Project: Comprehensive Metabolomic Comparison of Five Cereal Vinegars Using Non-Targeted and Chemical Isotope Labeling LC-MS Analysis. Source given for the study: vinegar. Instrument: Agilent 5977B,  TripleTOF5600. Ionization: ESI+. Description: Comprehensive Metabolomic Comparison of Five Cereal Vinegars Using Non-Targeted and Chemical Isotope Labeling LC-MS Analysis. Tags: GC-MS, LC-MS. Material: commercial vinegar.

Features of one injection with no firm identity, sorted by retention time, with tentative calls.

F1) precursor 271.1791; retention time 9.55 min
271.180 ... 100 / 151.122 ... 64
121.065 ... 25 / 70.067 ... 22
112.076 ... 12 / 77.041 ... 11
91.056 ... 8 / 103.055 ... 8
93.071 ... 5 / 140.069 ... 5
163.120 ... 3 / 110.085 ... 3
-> Fragments with one fitting formula: 103.055 C8H7+, 93.071 C7H9+.

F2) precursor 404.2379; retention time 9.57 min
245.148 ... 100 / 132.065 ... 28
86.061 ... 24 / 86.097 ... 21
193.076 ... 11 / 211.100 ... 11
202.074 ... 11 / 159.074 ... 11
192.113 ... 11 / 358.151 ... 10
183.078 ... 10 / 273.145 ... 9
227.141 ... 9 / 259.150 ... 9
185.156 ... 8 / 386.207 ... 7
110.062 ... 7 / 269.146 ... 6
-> Fragments with one fitting formula: 132.065 C5H10NO3+, 86.097 C5H12N+, 86.061 C4H8NO+. Commonly read as 86.097 (leucine or isoleucine immonium), though other structures fit.

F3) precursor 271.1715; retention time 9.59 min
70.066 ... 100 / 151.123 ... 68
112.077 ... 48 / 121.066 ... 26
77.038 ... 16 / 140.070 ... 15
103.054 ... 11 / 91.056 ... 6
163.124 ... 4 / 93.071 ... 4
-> Fragments with one fitting formula: 121.066 C8H9O+.
